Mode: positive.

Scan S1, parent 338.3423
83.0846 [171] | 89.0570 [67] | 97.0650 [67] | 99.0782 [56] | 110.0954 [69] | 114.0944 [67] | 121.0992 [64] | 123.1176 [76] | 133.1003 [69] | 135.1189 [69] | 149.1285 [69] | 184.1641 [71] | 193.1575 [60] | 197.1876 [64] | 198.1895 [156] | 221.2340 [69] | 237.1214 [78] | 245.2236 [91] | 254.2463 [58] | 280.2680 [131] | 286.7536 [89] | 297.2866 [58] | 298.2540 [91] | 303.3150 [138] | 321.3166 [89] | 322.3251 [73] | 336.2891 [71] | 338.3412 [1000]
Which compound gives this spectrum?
Ion formula probably C22H44NO+. RT 7.7 min.

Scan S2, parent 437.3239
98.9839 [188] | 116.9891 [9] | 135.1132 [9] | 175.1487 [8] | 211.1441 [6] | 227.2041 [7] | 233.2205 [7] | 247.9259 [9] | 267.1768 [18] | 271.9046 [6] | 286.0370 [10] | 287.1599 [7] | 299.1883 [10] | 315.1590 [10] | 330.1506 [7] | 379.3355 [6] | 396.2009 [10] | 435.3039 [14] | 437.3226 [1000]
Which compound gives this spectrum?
Ion formula probably C24H46NaO5+. Another ion of the same compound would help confirm this. (p = 0.65). RT 7.7 min.

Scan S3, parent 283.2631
81.0691 [187] (C6H9+) | 83.0847 [307] (C6H11+) | 85.1002 [435] (C6H13+) | 88.0743 [157] | 95.0844 [148] (C7H11+) | 97.0639 [224] (C6H9O+) | 97.0992 [303] | 111.0807 [231] (C7H11O+) | 115.0754 [149] (C6H11O2+) | 121.1004 [184] (C9H13+) | 125.0968 [166] | 129.0911 [195] (C7H13O2+) | 135.1175 [262] | 139.1105 [313] (C9H15O+) | 149.1319 [252] (C11H17+) | 153.1261 [254] (C10H17O+) | 157.1217 [148] (C9H17O2+) | 163.1475 [166] | 167.1420 [296] (C11H19O+) | 177.1618 [216] | 181.1588 [225] | 191.1777 [140] | 199.1705 [160] | 213.1849 [169] (C13H25O2+ (C5H10 lost)) | 247.2409 [768] (C18H31+ (2 H2O lost)) | 248.2458 [181] | 265.2527 [1000] | 283.2655 [258]
Best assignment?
Ion formula C18H35O2+; adduct and structure open. (p = 1.00). RT 7.7 min.

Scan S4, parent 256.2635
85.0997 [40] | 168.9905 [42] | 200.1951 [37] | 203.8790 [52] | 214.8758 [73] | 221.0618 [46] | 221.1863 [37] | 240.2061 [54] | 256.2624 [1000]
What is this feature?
Ion formula probably C16H34NO+. RT 7.8 min.

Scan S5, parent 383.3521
78.0327 [47] | 81.0684 [85] (C6H9+) | 85.0995 [34] | 86.0918 [52] | 97.0980 [55] | 99.1220 [56] | 109.1008 [1000] (C8H13+) | 110.1029 [163] | 111.1200 [41] | 114.0887 [31] | 123.1161 [41] (C9H15+) | 127.1107 [236] (C8H15O+) | 135.1181 [68] | 139.1558 [63] | 151.1529 [42] | 161.1249 [34] | 239.2376 [84] | 263.2745 [46] | 304.3110 [60] | 307.1799 [35] | 314.7978 [35] | 321.3052 [33] | 338.2084 [34] | 338.3420 [235] | 363.3177 [41] | 365.3436 [118] | 381.2995 [45] | 383.3545 [49]
What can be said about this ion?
Ion formula C24H47O3+; adduct and structure open. This scan alone may not settle the call. (p = 0.95). RT 7.8 min.

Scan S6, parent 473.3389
81.0679 [40] | 87.0433 [37] | 89.0585 [314] | 99.1152 [34] | 102.0667 [84] | 105.0464 [36] | 107.0681 [48] | 115.1084 [34] | 133.0845 [260] | 155.0962 [47] | 159.0989 [43] | 173.1455 [34] | 177.1122 [267] | 180.1861 [38] | 212.1484 [40] | 265.1686 [36] | 271.1455 [40] | 311.2303 [34] | 311.2939 [1000] (C20H39O2+) | 312.3009 [345] | 312.3628 [47] | 312.7023 [36] | 353.2154 [64] | 371.2208 [36] | 459.2822 [43] | 469.3231 [50] | 470.3757 [44] | 471.3233 [53]
Which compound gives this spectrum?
Ion formula probably C28H45N2O4+. This scan alone may not settle the call. (p = 0.52). RT 7.9 min.

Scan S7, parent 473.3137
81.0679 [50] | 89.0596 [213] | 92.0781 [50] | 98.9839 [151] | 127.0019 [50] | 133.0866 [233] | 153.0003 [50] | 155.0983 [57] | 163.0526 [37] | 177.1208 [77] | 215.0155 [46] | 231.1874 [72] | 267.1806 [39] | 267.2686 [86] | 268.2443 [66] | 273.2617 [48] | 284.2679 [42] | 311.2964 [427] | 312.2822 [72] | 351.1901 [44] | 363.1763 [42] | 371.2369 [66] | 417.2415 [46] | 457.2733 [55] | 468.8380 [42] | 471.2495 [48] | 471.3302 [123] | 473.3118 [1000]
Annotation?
Low-mass fragments fit 127.0019 C5H3O4+, 89.0596 C4H9O2+. No formula scored well. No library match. RT 7.9 min.

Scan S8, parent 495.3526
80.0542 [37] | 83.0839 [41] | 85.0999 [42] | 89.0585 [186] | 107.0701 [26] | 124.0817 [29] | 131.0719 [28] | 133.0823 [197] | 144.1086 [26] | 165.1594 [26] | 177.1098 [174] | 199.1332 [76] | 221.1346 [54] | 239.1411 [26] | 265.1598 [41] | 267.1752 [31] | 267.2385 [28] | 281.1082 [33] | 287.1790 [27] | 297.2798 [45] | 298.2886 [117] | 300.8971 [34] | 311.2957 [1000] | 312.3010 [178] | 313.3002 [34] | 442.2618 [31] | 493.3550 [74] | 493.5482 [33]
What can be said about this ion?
Ion formula probably C24H52N2O6P+. This scan alone may not settle the call. RT 7.8 min.

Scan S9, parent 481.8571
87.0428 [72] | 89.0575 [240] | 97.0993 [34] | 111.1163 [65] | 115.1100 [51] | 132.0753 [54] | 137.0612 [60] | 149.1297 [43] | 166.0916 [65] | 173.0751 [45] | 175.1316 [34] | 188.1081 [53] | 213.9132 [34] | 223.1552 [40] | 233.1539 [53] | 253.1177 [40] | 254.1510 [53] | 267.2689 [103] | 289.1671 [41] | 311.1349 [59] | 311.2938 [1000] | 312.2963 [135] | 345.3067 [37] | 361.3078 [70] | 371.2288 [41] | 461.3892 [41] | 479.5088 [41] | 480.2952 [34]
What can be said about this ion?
Low-mass fragments fit 111.1163 C8H15+, 87.0428 C4H7O2+. No formula scored well. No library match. RT 7.9 min.

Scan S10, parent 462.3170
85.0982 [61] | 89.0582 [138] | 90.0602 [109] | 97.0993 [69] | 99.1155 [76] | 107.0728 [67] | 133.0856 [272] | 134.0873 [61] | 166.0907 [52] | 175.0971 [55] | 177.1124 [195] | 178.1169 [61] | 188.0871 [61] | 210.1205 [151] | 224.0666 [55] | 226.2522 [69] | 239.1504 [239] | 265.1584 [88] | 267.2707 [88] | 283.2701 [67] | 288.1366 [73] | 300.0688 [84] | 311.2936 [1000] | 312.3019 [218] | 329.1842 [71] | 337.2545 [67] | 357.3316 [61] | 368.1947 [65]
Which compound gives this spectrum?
Low-mass fragments fit 133.0856 C6H13O3+, 99.1155 C7H15+, 89.0582 C4H9O2+. No formula scored well. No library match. RT 7.9 min.

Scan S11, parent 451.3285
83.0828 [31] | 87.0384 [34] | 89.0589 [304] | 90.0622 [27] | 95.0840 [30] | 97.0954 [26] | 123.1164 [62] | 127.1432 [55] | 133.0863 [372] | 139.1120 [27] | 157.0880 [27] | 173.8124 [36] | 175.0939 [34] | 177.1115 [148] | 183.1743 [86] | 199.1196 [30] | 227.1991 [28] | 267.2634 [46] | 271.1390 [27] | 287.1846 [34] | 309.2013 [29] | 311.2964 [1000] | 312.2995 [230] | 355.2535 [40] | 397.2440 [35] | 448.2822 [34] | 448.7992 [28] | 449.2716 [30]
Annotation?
Low-mass fragments fit 123.1164 C9H15+, 89.0589 C4H9O2+. No formula scored well. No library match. RT 7.9 min.

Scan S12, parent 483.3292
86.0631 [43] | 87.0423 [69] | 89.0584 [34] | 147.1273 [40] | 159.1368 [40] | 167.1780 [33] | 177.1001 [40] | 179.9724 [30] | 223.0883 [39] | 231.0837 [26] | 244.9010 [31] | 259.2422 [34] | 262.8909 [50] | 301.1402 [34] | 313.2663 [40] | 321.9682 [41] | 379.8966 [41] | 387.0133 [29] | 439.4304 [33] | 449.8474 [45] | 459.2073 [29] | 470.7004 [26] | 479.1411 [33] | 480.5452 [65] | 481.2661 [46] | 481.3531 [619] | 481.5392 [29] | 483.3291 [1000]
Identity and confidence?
Low-mass fragments fit 167.1780 C12H23+, 89.0584 C4H9O2+. No formula scored well. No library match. RT 7.7 min.

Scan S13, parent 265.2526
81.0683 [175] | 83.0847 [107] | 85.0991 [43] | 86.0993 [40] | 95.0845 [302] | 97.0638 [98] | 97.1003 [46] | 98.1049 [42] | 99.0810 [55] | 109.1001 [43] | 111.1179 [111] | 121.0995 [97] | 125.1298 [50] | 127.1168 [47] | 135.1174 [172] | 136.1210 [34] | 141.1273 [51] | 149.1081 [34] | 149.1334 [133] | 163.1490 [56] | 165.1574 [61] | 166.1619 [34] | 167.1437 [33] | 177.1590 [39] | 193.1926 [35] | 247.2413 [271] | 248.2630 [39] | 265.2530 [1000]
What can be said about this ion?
Losses from the precursor: H2O to 247.2413. Low-mass fragments fit 141.1273 C9H17O+, 109.1001 C8H13+, 97.1003 C7H13+, 95.0845 C7H11+, 83.0847 C6H11+. No formula scored well. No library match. RT 7.7 min.

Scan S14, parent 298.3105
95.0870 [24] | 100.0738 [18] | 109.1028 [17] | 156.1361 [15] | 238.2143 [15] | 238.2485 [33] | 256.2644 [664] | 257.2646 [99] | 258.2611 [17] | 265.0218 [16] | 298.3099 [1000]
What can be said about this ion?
Ion formula C19H40NO+; adduct and structure open. This scan alone may not settle the call. RT 7.9 min.

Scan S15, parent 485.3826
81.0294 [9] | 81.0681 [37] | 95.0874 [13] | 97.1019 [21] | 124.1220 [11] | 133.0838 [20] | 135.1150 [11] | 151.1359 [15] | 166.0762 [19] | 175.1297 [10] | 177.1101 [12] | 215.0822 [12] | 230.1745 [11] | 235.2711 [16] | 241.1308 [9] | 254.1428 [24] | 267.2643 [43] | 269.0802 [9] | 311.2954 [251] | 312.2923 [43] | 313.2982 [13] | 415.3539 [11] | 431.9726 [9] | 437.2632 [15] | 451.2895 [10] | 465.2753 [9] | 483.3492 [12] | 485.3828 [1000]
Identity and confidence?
Ion formula probably C28H53O6+. This scan alone may not settle the call. RT 7.9 min.

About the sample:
Organism: Homo sapiens
Instrument: maXis
Study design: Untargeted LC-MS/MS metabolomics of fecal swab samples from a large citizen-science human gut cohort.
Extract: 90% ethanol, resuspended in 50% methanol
Material: feces
Clinical group: unhealthy (not otherwise specified)
Data set: AmericanGut3K dataset
